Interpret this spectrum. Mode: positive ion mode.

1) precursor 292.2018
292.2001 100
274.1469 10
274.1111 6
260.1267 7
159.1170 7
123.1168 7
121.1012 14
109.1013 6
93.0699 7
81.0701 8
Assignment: By mass alone: 159.1170 C12H15+, 123.1168 C9H15+, 121.1012 C9H13+, 109.1013 C8H13+, 93.0699 C7H9+, 81.0701 C6H9+. RT 6.3 min.

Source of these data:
Source given for the study: environmental samples
Instrument: Q Exactive
Preparation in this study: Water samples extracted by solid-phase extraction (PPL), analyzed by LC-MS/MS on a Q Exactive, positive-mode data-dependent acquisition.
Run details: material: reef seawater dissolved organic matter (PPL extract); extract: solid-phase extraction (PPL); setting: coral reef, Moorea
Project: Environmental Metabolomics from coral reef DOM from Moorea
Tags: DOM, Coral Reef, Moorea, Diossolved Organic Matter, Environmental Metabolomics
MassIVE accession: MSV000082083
